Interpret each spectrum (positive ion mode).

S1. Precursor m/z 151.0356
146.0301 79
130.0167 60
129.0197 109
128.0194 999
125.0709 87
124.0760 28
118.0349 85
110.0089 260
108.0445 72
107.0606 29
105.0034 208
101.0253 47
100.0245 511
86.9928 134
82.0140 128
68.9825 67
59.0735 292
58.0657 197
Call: Likely magnesium adduct ion: MgC5H7N2O2+. A better scan would help confirm this. (p = 0.77). Retention time: 4.3 min.

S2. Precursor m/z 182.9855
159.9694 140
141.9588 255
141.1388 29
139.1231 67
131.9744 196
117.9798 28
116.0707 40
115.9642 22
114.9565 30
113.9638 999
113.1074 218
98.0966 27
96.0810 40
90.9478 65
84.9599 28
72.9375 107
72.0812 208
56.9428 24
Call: Likely inorganic or metal-containing ion. (p = 0.80). Retention time: 4.0 min.

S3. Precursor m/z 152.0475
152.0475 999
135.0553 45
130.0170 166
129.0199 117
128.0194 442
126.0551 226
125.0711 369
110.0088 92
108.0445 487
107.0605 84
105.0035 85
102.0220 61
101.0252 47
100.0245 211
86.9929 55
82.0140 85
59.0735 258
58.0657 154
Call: Ion formula probably C6H11KNO+. Another ion of the same compound would help confirm this. Much of the strong signal is not assigned to this ion. Retention time: 4.3 min.

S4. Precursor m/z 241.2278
241.2277 999 C14H29N2O+ (precursor)
198.2214 83 C13H28N+ (HNCO lost)
197.0715 78
123.1168 83 C9H15+
121.1012 60 C9H13+
113.0597 116
109.1013 141 C8H13+
100.1121 250 C6H14N+
97.1014 157 C7H13+
95.0857 145 C7H11+
83.0857 170 C6H11+
81.0338 62 C5H5O+
73.0400 746 C2H5N2O+
69.0702 232 C5H9+
67.0546 65 C5H7+
61.0401 119
57.0704 79 C4H9+
55.0548 95 C4H7+
Call: Ion formula probably C14H29N2O+. (p = 0.55). Retention time: 4.0 min.

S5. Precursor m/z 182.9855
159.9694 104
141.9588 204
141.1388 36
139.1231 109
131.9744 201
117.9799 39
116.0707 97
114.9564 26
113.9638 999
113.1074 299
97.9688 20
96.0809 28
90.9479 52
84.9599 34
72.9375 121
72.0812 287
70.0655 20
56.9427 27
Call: Likely inorganic or metal-containing ion. (p = 0.80). Retention time: 4.4 min.

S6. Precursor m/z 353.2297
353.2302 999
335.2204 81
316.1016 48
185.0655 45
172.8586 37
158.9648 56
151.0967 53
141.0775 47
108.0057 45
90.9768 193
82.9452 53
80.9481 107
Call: Precursor loses H2O to 335.2204. Low-mass fragments fit 151.0967 C6H15O4+, 141.0775 C5H9N4O+. No confident formula. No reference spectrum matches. Retention time: 4.1 min.

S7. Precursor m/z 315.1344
280.2641 21
272.0701 10
254.2116 26
165.0742 104
164.0708 999 C9H10NO2+
133.0479 26
132.0446 330 C8H6NO+
120.0810 25
111.0608 10
107.0493 20
95.0856 16
81.0702 14
74.0968 29
60.0449 63 C2H6NO+
Call: [M+H]+ of C17H18N2O4, probably COC(=O)Nc1ccc(Cc2ccc(NC(=O)OC)cc2)cc1. Class: Benzene and substituted derivatives. (p = 0.74). Retention time: 4.2 min.
Chance of each structure for C17H18N2O4 [M+H]+: COC(=O)Nc1ccc(Cc2ccc(NC(=O)OC)cc2)cc1, p=74% | something else, p=26%

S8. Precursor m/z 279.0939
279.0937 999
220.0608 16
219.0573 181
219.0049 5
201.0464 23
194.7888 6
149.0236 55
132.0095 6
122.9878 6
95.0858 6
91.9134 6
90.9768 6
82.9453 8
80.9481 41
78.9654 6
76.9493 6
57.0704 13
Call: Ion formula probably C18H16OP+. Retention time: 4.0 min.

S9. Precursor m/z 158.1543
158.1542 999 C9H20NO+ (precursor)
135.9454 50
131.9743 72
128.9508 72
115.1230 55
114.0915 103 C6H12NO+ (C3H8 lost)
113.9639 145
113.1074 143
112.0760 69
102.0914 391 C5H12NO+ (C4H8 lost)
98.0966 104 C6H12N+ (C3H8O lost)
97.0649 49
95.0856 47 C7H11+ (C2H9NO lost)
90.9768 177
72.0811 239 C4H10N+ (C5H10O lost)
70.0655 82 C4H8N+ (C5H12O lost)
57.0704 77 C4H9+
55.9350 55
Call: Ion C9H20NO+, likely [M+H]+ of C9H19NO; structure open. (p = 0.88). Retention time: 4.0 min.
Chance of each structure for C9H19NO [M+H]+: N-(2-methylpropyl)pentanamide, CCCCC(=O)NCC(C)C, p=11% | 3-methyl-N-(2-methylpropyl)butanamide, CC(C)CNC(=O)CC(C)C, p=8% | N,N-dibutylformamide, CCCCN(C=O)CCCC, p=4% | something else, p=77%

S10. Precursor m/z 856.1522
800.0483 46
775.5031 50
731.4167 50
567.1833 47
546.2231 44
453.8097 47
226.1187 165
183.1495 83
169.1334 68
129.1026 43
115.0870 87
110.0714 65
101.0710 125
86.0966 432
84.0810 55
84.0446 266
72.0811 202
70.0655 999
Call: Low-mass fragments fit 169.1334 C9H17N2O+, 115.0870 C5H11N2O+, 110.0714 C5H8N3+, 101.0710 C4H9N2O+, 86.0966 C5H12N+, 84.0810 C5H10N+, 84.0446 C4H6NO+, 72.0811 C4H10N+, 70.0655 C4H8N+. Often a marker: 86.0966 (leucine or isoleucine immonium), 84.0446 (glutamate or glutamine fragment), 70.0655 (proline immonium); isomers are possible. No confident formula. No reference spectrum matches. Retention time: 4.3 min.

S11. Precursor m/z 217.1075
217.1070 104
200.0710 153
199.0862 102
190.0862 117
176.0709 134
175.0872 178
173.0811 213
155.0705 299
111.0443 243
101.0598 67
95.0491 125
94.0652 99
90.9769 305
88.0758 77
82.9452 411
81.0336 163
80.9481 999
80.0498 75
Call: Ion formula probably C10H17O5+. The call may need more than this one scan. Much of the strong signal is not assigned to this ion. Retention time: 4.3 min.

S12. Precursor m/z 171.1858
171.1858 71 C10H23N2+ (precursor)
142.1467 201
138.0552 37
128.1435 63 C8H18N+ (C2H5N lost)
127.0390 41
126.0551 106
113.1074 60 C6H13N2+ (C4H10 lost)
111.0441 22
109.1012 37
101.1156 59
100.1122 999 C6H14N+ (C4H9N lost)
98.0602 30
89.0712 41
88.9528 67
86.0967 32
72.0812 72 C4H10N+ (C6H13N lost)
72.0448 33
67.0547 29
Call: Ion C10H23N2+, likely [M+H]+ of C10H22N2; structure open. (p = 0.88). Retention time: 4.0 min.

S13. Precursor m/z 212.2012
212.2012 999 C13H26NO+ (precursor)
195.1129 21
170.1541 58 C10H20NO+ (C3H6 lost)
167.1545 63
141.1388 85
126.1280 36 C8H16N+ (C5H10O lost)
107.0857 23 C8H11+
100.1123 32 C6H14N+
98.0965 33 C6H12N+
97.1013 25 C7H13+
96.0809 26 C6H10N+
95.0856 34 C7H11+
93.0700 23 C7H9+
88.0760 62 C4H10NO+
83.0857 52 C6H11+
81.0701 28 C6H9+
72.0812 29 C4H10N+
72.0448 32 C3H6NO+
Call: Ion formula probably C13H26NO+. (p = 0.90). Retention time: 4.4 min.

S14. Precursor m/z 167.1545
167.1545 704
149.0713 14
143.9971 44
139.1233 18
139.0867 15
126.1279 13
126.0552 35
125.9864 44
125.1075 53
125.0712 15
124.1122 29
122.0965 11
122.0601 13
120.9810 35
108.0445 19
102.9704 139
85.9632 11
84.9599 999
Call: Ion formula probably C10H19N2+. Another ion of the same compound would help confirm this. Much of the strong signal is not assigned to this ion. Retention time: 4.1 min.

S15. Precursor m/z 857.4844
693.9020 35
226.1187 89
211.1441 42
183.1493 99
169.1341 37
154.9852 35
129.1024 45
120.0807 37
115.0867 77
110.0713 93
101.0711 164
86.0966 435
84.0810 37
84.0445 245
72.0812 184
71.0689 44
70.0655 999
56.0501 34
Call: Low-mass fragments fit 115.0867 C5H11N2O+, 110.0713 C5H8N3+, 101.0711 C4H9N2O+, 86.0966 C5H12N+, 84.0445 C4H6NO+, 72.0812 C4H10N+, 70.0655 C4H8N+. Often a marker: 86.0966 (leucine or isoleucine immonium), 84.0445 (glutamate or glutamine fragment), 70.0655 (proline immonium); isomers are possible. No confident formula. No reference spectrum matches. Retention time: 4.3 min.

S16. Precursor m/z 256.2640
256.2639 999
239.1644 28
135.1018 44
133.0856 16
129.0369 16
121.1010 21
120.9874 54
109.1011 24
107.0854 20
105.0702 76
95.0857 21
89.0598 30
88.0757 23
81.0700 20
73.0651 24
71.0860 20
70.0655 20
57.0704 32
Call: Ion C16H34NO+, likely [M+H]+ of C16H33NO; structure open. Retention time: 4.2 min.

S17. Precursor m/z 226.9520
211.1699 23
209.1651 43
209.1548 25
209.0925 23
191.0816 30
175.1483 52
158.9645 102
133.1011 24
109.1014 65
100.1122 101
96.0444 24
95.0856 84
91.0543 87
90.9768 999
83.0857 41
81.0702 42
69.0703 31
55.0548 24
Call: Likely salt cluster ion: C3H3O6Na4+. (p = 0.97). Retention time: 4.2 min.

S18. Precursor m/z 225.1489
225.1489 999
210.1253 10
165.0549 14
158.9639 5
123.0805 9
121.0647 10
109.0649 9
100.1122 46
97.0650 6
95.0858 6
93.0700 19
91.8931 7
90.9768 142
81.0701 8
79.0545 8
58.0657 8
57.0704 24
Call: Ion C13H21O3+, likely [M+H]+ of C13H20O3; structure open. Retention time: 4.1 min.

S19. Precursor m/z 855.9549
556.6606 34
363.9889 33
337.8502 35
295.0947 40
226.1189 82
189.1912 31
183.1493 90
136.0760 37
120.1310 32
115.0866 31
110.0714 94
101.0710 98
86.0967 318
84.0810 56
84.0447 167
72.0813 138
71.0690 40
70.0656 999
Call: Low-mass fragments fit 110.0714 C5H8N3+, 101.0710 C4H9N2O+, 86.0967 C5H12N+, 84.0810 C5H10N+, 84.0447 C4H6NO+, 72.0813 C4H10N+, 70.0656 C4H8N+. Often a marker: 86.0967 (leucine or isoleucine immonium), 84.0447 (glutamate or glutamine fragment), 70.0656 (proline immonium); isomers are possible. No confident formula. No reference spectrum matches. Retention time: 4.3 min.

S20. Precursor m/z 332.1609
316.1379 12
315.1343 55 C17H19N2O4+ (NH3 lost)
165.0742 103
164.0708 999 C9H10NO2+
133.0479 13
132.0445 135 C8H6NO+
107.0493 11
Call: [M+NH4]+ of C17H18N2O4, probably COC(=O)Nc1ccc(Cc2ccc(NC(=O)OC)cc2)cc1. Class: Benzene and substituted derivatives. (p = 0.80). Retention time: 4.1 min.
Chance of each structure for C17H18N2O4 [M+NH4]+: COC(=O)Nc1ccc(Cc2ccc(NC(=O)OC)cc2)cc1, p=80% | something else, p=20%

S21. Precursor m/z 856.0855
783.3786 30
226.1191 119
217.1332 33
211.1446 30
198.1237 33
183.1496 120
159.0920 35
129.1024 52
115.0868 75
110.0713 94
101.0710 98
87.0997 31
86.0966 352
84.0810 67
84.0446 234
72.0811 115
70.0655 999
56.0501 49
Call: Low-mass fragments fit 129.1024 C6H13N2O+, 115.0868 C5H11N2O+, 110.0713 C5H8N3+, 101.0710 C4H9N2O+, 86.0966 C5H12N+, 84.0810 C5H10N+, 84.0446 C4H6NO+, 72.0811 C4H10N+, 70.0655 C4H8N+. Often a marker: 86.0966 (leucine or isoleucine immonium), 84.0446 (glutamate or glutamine fragment), 70.0655 (proline immonium); isomers are possible. No confident formula. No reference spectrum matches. Retention time: 4.0 min.

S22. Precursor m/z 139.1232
139.1232 999 C8H15N2+ (precursor)
122.0602 117
121.0761 83
116.9720 107
113.9638 73
111.9684 106
111.0918 73 C6H11N2+ (C2H4 lost)
98.0966 144 C6H12N+ (C2H3N lost)
98.0601 35
97.0762 96 C5H9N2+ (C3H6 lost)
97.0649 52
96.0808 40 C6H10N+ (C2H5N lost)
94.0653 126 C6H8N+ (C2H7N lost)
83.0494 34
74.0968 250 C4H12N+ (C4H3N lost)
73.0399 35
72.0812 40 C4H10N+ (C4H5N lost)
70.0655 103 C4H8N+ (C4H7N lost)
Call: Ion formula probably C8H15N2+. (p = 0.85). Retention time: 4.3 min.

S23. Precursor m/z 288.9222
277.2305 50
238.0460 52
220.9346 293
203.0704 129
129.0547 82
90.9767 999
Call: Likely inorganic or metal-containing ion. (p = 0.80). Retention time: 4.0 min.

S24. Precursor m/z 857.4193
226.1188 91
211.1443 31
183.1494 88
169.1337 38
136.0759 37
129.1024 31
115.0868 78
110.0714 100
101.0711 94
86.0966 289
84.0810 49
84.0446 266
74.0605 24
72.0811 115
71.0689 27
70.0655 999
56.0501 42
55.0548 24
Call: Low-mass fragments fit 115.0868 C5H11N2O+, 110.0714 C5H8N3+, 101.0711 C4H9N2O+, 86.0966 C5H12N+, 84.0446 C4H6NO+, 72.0811 C4H10N+, 70.0655 C4H8N+. Often a marker: 86.0966 (leucine or isoleucine immonium), 84.0446 (glutamate or glutamine fragment), 70.0655 (proline immonium); isomers are possible. No confident formula. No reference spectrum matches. Retention time: 4.1 min.

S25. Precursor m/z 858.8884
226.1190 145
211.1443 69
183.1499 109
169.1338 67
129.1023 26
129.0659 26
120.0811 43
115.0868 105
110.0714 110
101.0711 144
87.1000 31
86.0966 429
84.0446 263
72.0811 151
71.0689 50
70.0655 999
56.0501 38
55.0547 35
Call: Low-mass fragments fit 169.1338 C9H17N2O+, 115.0868 C5H11N2O+, 110.0714 C5H8N3+, 101.0711 C4H9N2O+, 86.0966 C5H12N+, 84.0446 C4H6NO+, 72.0811 C4H10N+, 70.0655 C4H8N+. Often a marker: 86.0966 (leucine or isoleucine immonium), 84.0446 (glutamate or glutamine fragment), 70.0655 (proline immonium); isomers are possible. No confident formula. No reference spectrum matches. Retention time: 4.1 min.

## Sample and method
Sample origin: Homo sapiens
Instrument: Q Exactive
Study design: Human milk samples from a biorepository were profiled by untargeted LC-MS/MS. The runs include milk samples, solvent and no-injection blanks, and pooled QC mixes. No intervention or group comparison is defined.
Material: human milk
Repository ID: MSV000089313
